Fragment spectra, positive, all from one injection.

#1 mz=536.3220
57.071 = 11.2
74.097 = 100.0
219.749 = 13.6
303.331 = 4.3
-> Small ions: 74.097 C4H12N+, 57.071 C4H9+. Candidate ion formulas, none certain: C29H46NO8+ (score 0.43, explains 55%). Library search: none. Retention time: 8.6 min.

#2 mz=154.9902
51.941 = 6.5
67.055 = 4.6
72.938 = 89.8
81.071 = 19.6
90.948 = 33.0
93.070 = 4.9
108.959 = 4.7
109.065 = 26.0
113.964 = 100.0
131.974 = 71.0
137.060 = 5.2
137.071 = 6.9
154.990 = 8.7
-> Reads as inorganic or metal-containing ion. Confidence 0.80. Retention time: 8.7 min.

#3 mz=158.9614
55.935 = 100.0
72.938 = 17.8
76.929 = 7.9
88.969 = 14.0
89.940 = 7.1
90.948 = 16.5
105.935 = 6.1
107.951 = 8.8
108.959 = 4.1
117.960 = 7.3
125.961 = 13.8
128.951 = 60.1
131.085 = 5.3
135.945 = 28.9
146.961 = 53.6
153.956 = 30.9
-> Reads as inorganic or metal-containing ion. Confidence 0.80. Retention time: 8.9 min.

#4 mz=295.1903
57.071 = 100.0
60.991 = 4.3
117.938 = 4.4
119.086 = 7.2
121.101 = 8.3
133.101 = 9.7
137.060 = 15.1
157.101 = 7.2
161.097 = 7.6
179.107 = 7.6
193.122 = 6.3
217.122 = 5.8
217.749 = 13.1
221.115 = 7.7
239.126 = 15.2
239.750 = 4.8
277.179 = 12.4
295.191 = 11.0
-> Tentatively CC(C)(C)C1=CC(O)(CCC(=O)O)C=C(C(C)(C)C)C1=O or a related isomer (C17H26O4, [M+H]+). Confidence 0.57. Retention time: 8.5 min.
Possible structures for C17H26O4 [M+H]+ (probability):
  0.24 CC(C)(C)C1=CC(O)(CCC(=O)O)C=C(C(C)(C)C)C1=O
  0.76 none of these
Assigned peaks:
  m/z 57.071 C4H9+
  m/z 60.991 CHO3+
  m/z 119.086 C9H11+
  m/z 121.101 C9H13+
  m/z 133.101 C10H13+
  m/z 137.060 C8H9O2+
  m/z 157.101 C12H13+
  m/z 161.097 C11H13O+
  m/z 179.107 C11H15O2+
  m/z 217.122 C14H17O2+
  m/z 295.191 C17H27O4+ precursor

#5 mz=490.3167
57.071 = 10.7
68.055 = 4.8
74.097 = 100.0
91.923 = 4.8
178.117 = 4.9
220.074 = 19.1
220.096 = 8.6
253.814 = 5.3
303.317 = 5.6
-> Ion formula probably C28H44NO6+. A better scan would help confirm this. Confidence 0.76. Retention time: 8.8 min.
Assigned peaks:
  m/z 57.071 C4H9+
  m/z 74.097 C4H12N+
  m/z 220.074 C12H12O4+•

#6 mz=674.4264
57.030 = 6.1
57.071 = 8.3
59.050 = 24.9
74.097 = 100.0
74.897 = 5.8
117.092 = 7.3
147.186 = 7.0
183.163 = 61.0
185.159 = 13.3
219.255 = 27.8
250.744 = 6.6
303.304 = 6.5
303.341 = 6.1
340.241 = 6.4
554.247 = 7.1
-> Small ions: 117.092 C6H13O2+, 57.071 C4H9+. No confident formula. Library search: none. Retention time: 8.8 min.

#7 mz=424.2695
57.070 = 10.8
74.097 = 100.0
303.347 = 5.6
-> Ion formula probably C23H38NO6+. Another ion of the same compound would help confirm this. Confidence 0.83. Retention time: 8.8 min.
Assigned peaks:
  m/z 57.070 C4H9+
  m/z 74.097 C4H12N+

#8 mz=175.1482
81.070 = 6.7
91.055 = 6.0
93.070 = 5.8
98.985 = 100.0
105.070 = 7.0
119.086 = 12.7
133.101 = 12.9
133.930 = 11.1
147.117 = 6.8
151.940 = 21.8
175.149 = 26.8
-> Ion formula C13H19+; adduct and structure open. A better scan would help confirm this. Much of the strong signal is not assigned to this ion. Retention time: 8.7 min.

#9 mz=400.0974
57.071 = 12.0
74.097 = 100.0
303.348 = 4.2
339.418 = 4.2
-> Small ions: 74.097 C4H12N+, 57.071 C4H9+. Candidate ion formulas, none certain: C21H20Cl2N3O+ (score 0.15, explains 64%). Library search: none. Retention time: 8.8 min.

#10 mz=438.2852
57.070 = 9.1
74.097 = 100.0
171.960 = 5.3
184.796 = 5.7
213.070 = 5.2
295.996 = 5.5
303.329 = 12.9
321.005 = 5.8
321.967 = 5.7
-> Ion formula probably C24H40NO6+. Another ion of the same compound would help confirm this. Confidence 0.78. Retention time: 8.8 min.
Assigned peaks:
  m/z 57.070 C4H9+
  m/z 74.097 C4H12N+
  m/z 213.070 C17H9+

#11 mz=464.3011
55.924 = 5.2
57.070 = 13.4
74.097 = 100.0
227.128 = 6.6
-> Ion formula C26H42NO6+; adduct and structure open. A better scan would help confirm this. Confidence 0.93. Retention time: 8.8 min.
Assigned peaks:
  m/z 57.070 C4H9+
  m/z 227.128 C12H19O4+

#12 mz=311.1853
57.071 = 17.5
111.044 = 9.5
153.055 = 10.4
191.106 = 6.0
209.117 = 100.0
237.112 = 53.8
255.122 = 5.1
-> C17H27O5+; most likely C17H26O5 as [M+H]+. No structure assigned. Confidence 0.82. Retention time: 8.6 min.
Assigned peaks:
  m/z 57.071 C4H9+
  m/z 111.044 C6H7O2+
  m/z 153.055 C8H9O3+
  m/z 209.117 C12H17O3+

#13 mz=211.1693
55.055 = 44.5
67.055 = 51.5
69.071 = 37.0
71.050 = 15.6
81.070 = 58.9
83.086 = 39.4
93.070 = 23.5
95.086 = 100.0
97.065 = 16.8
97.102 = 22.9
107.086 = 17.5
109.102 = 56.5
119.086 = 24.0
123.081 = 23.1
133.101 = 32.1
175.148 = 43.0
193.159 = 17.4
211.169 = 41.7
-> Probably FA 13:1;O, C13H24O3, as [M+H-H2O]+. Confidence 0.74. Retention time: 8.7 min.
Assigned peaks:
  m/z 55.055 C4H7+
  m/z 67.055 C5H7+
  m/z 69.071 C5H9+
  m/z 71.050 C4H7O+
  m/z 81.070 C6H9+
  m/z 83.086 C6H11+
  m/z 93.070 C7H9+
  m/z 95.086 C7H11+
  m/z 97.065 C6H9O+
  m/z 97.102 C7H13+
  m/z 107.086 C8H11+
  m/z 109.102 C8H13+
  m/z 123.081 C8H11O+
  m/z 133.101 C10H13+
  m/z 175.148 C13H19+
  m/z 193.159 C13H21O+
  m/z 211.169 C13H23O2+ precursor

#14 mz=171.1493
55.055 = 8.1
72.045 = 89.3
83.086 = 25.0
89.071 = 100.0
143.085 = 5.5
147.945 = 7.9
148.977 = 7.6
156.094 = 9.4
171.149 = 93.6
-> C9H19N2O+; most likely C9H18N2O as [M+H]+. No structure assigned. Confidence 0.89. Retention time: 8.8 min.
Possible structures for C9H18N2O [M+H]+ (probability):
  0.14 3-Cyclohexyl-1,1-dimethylurea, CN(C)C(=O)NC1CCCCC1
  0.86 none of these
Assigned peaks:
  m/z 55.055 C4H7+
  m/z 72.045 C3H6NO+
  m/z 83.086 C6H11+
  m/z 89.071 C3H9N2O+
  m/z 171.149 C9H19N2O+ precursor

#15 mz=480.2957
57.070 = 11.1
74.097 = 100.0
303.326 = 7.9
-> Ion formula probably C26H42NO7+. Another ion of the same compound would help confirm this. Confidence 0.90. Retention time: 8.7 min.
Assigned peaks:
  m/z 57.070 C4H9+
  m/z 74.097 C4H12N+

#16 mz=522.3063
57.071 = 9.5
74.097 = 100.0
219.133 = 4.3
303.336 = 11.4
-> Ion formula probably C28H44NO8+. Confidence 0.56. Retention time: 8.5 min.
Assigned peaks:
  m/z 57.071 C4H9+
  m/z 74.097 C4H12N+

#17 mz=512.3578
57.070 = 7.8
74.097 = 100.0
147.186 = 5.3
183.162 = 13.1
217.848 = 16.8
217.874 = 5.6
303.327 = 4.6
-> Small ions: 74.097 C4H12N+, 57.070 C4H9+. Candidate ion formulas, none certain: C28H50NO7+ (score 0.41, explains 56%). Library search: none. Retention time: 8.8 min.

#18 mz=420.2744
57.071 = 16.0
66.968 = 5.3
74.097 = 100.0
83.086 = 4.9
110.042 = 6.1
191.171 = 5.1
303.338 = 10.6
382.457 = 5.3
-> Ion formula probably C24H38NO5+. A better scan would help confirm this. Confidence 0.72. Retention time: 8.5 min.
Assigned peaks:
  m/z 57.071 C4H9+
  m/z 74.097 C4H12N+
  m/z 83.086 C6H11+

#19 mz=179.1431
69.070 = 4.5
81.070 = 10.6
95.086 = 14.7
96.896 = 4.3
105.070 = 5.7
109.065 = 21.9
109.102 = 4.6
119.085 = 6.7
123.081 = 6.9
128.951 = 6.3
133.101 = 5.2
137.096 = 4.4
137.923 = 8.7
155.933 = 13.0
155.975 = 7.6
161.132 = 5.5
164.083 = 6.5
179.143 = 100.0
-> C12H19O+; most likely C12H18O as [M+H]+. No structure assigned. Confidence 0.83. Retention time: 8.8 min.
Assigned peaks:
  m/z 69.070 C5H9+
  m/z 81.070 C6H9+
  m/z 95.086 C7H11+
  m/z 105.070 C8H9+
  m/z 109.065 C7H9O+
  m/z 109.102 C8H13+
  m/z 119.085 C9H11+
  m/z 123.081 C8H11O+
  m/z 133.101 C10H13+
  m/z 137.096 C9H13O+
  m/z 161.132 C12H17+
  m/z 179.143 C12H19O+ precursor

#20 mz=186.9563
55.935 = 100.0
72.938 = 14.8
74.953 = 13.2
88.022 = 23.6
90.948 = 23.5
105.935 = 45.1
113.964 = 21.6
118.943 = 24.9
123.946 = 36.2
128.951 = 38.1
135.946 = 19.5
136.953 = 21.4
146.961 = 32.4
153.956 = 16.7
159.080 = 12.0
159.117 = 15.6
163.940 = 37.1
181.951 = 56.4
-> Reads as inorganic or metal-containing ion. Confidence 0.80. Retention time: 8.6 min.

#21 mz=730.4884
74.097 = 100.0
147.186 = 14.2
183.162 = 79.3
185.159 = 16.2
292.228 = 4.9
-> Candidate ion formulas, none certain: C42H68NO9+ (score 0.57, explains 65%). Top candidate: [M+H]+ of C42H67NO9. Assuming C42H68NO9+: assigned ions: 292.228 C18H30NO2+, 74.097 C4H12N+. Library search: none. Retention time: 8.6 min.

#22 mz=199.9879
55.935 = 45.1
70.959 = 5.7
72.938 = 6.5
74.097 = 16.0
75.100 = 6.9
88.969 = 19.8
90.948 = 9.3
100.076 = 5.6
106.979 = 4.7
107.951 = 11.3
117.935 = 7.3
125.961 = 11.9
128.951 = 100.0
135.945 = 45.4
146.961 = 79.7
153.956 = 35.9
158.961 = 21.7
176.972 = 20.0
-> Reads as inorganic or metal-containing ion. Confidence 0.80. Retention time: 8.6 min.

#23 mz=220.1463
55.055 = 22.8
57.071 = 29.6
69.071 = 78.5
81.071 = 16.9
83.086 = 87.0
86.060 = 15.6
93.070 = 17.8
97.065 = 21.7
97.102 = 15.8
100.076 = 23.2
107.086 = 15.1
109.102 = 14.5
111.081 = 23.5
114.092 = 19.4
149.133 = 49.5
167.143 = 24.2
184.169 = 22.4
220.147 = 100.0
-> Neutral losses: HCl to 184.169. Small ions: 167.143 C11H19O+, 149.133 C11H17+, 114.092 C6H12NO+, 111.081 C7H11O+, 109.102 C8H13+, 107.086 C8H11+, 100.076 C5H10NO+, 97.102 C7H13+, 97.065 C6H9O+, 93.070 C7H9+, 86.060 C4H8NO+, 83.086 C6H11+, 81.071 C6H9+, 69.071 C5H9+. No confident formula. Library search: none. Retention time: 8.8 min.

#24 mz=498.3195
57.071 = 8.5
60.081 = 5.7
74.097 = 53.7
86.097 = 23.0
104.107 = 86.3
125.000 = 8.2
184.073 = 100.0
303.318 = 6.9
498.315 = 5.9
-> C23H49NO8P+; most likely C23H48NO8P as [M+H]+. No structure assigned. Confidence 0.89. Retention time: 8.8 min.
Assigned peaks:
  m/z 57.071 C4H9+
  m/z 60.081 C3H10N+
  m/z 74.097 C4H12N+
  m/z 86.097 C5H12N+
  m/z 104.107 C5H14NO+
  m/z 125.000 C2H6O4P+
  m/z 184.073 C5H15NO4P+
  m/z 498.315 C23H49NO8P+ precursor

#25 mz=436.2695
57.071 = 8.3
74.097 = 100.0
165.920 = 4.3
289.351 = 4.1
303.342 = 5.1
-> Small ions: 74.097 C4H12N+. Candidate ion formulas, none certain: C24H38NO6+ (score 0.31, explains 52%). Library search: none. Retention time: 8.6 min.

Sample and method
Source given for the study: environmental samples
Mass spectrometer: Q Exactive
Preparation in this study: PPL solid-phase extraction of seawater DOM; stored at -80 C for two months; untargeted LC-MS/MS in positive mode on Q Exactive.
Sample metadata: setting: CTD cast seawater; material: seawater dissolved organic matter (PPL extract); method: LC-MS/MS positive mode, Q Exactive
Study: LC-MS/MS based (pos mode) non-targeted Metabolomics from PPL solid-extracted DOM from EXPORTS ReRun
Tags: dom, EXPORTS, Marine Metabolomics
